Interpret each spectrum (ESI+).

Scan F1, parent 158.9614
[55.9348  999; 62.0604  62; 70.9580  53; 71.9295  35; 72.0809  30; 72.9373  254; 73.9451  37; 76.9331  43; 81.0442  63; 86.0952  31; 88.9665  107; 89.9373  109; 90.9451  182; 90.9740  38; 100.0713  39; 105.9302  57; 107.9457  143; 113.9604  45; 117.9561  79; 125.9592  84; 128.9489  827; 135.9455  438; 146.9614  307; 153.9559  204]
Likely inorganic or metal-containing ion. (p = 0.80). Retention time: 7.1 min.

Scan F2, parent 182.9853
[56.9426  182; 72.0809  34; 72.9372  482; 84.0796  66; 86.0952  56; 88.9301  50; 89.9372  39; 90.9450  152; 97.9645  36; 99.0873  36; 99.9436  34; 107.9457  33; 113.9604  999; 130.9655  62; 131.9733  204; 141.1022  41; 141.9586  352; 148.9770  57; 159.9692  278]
Likely inorganic or metal-containing ion. (p = 0.80). Retention time: 7.3 min.

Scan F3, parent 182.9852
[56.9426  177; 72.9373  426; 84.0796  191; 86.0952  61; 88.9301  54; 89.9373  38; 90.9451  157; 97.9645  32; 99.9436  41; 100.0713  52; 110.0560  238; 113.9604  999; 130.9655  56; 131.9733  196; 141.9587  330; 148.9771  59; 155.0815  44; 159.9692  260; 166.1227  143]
Likely inorganic or metal-containing ion. (p = 0.80). Retention time: 7.2 min.

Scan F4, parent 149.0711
[122.0574  36; 131.0595  156 (C8H7N2+); 132.0435  999 (C8H6NO+); 149.0710  344 (C8H9N2O+ precursor)]
C8H9N2O+; most likely C8H8N2O as [M+H]+. No structure assigned. (p = 0.78). Retention time: 7.3 min.

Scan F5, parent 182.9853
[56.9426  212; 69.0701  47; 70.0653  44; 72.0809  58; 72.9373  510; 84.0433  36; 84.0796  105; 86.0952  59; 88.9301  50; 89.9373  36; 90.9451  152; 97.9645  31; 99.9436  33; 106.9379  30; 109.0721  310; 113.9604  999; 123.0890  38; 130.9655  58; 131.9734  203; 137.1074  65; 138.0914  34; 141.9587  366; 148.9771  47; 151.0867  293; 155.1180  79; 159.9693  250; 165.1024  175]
Likely inorganic or metal-containing ion. (p = 0.80). Retention time: 7.1 min.

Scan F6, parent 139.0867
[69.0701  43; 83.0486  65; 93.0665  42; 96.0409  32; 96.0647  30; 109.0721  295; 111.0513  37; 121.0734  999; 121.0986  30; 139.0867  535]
Best ion formula, uncertain: C7H11N2O+. The call may need more than this one scan. Retention time: 7.1 min.

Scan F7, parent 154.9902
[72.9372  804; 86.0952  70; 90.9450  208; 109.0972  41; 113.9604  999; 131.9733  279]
Likely inorganic or metal-containing ion. (p = 0.80). Retention time: 7.1 min.

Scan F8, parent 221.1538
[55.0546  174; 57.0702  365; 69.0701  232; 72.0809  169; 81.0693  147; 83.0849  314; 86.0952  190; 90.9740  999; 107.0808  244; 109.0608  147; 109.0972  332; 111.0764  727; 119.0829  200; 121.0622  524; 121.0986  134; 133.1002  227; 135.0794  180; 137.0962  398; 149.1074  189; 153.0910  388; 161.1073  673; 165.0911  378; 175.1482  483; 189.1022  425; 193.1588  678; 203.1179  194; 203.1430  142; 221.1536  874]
Precursor loses CO to 193.1588, CH2O2 to 175.1482, C4H8 to 165.0911, C5H8 to 153.0910. By mass alone: 133.1002 C10H13+, 83.0849 C6H11+, 81.0693 C6H9+, 72.0809 C4H10N+, 69.0701 C5H9+. No formula scored well. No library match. Retention time: 7.2 min.

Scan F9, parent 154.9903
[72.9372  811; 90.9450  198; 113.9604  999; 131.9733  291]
Likely inorganic or metal-containing ion. (p = 0.80). Retention time: 7.3 min.

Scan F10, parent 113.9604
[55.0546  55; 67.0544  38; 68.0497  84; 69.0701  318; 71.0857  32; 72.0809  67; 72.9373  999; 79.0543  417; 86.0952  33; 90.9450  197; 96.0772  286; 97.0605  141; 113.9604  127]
No formula scored well. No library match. Retention time: 7.1 min.

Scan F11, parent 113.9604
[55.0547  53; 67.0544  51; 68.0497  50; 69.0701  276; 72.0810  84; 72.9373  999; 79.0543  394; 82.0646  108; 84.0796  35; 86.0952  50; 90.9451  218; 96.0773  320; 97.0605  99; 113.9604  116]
No formula scored well. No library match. Retention time: 7.4 min.

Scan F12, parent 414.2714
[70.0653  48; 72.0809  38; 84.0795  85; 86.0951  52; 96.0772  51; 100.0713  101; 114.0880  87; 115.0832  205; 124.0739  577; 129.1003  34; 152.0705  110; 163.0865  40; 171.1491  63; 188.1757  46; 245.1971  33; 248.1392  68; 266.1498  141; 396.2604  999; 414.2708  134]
Precursor loses H2O to 396.2604. By mass alone: 152.0705 C8H10NO2+. No formula scored well. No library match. Retention time: 7.2 min.

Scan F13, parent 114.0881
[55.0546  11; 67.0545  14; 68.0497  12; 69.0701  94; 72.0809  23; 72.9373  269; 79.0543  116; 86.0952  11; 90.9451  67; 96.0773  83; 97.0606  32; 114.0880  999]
Precursor loses NH3 to 97.0606, H2O to 96.0773. No formula scored well. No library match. Retention time: 7.1 min.

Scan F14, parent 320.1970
[70.0652  10; 72.0445  33 (C3H6NO+); 72.0809  106 (C4H10N+); 85.0748  100 (C4H9N2+); 100.0712  14; 114.0881  135; 134.0590  10; 179.8576  8; 188.0944  198 (C11H12N2O+•); 189.1023  235 (C11H13N2O+); 198.1601  134 (C10H20N3O+); 203.1180  18 (C12H15N2O+); 207.1129  25 (C11H15N2O2+); 302.1863  268; 320.1969  999 (C17H26N3O3+ precursor)]
Best ion formula, uncertain: C17H26N3O3+. (p = 0.83). Retention time: 7.2 min.

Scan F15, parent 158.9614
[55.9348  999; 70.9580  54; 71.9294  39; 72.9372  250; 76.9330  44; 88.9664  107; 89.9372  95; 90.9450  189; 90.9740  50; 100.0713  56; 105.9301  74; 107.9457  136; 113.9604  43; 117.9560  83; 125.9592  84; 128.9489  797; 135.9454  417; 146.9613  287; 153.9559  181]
Likely inorganic or metal-containing ion. (p = 0.80). Retention time: 7.4 min.

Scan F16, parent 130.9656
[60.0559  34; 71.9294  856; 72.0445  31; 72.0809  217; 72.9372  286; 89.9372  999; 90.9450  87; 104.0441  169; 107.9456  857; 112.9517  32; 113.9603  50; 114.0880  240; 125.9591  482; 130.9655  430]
Likely inorganic or metal-containing ion. (p = 0.80). Retention time: 7.4 min.

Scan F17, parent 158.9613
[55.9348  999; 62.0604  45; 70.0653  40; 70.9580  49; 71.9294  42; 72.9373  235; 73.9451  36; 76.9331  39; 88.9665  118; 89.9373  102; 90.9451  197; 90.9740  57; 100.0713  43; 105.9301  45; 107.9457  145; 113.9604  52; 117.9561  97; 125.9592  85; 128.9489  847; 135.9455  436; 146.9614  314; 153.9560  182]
Likely inorganic or metal-containing ion. (p = 0.80). Retention time: 7.2 min.

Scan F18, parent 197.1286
[56.0499  26 (C3H6N+); 69.0701  95 (C5H9+); 70.0653  33 (C4H8N+); 72.0809  40 (C4H10N+); 84.0796  64 (C5H10N+); 86.0952  620 (C5H12N+); 87.0979  40; 95.0569  64; 100.0714  28; 113.0668  22; 123.0890  70; 134.0955  58 (C9H12N+); 135.0988  270; 137.1074  557 (C8H13N2+); 151.1230  35 (C9H15N2+); 161.1072  22; 162.1107  327; 165.1023  36 (C9H13N2O+); 169.1335  61 (C9H17N2O+); 175.1699  28; 177.1387  38; 179.1179  379 (C10H15N2O+); 179.1543  79; 180.1212  64; 188.1596  49; 197.1285  999 (C10H17N2O2+ precursor)]
C10H17N2O2+; most likely C10H16N2O2 as [M+H]+. No structure assigned. (p = 0.88). Retention time: 7.3 min.

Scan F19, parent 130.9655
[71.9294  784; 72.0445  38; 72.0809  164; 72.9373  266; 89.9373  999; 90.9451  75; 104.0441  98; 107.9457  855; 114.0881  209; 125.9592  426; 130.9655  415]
Likely inorganic or metal-containing ion. (p = 0.80). Retention time: 7.1 min.

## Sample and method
Sample origin: Caenorhabditis elegans
Instrument: Q Exactive HF
Method: positive ion mode
Genotype: cest-33 mutant
Material: spent medium (exo-metabolome)
Study: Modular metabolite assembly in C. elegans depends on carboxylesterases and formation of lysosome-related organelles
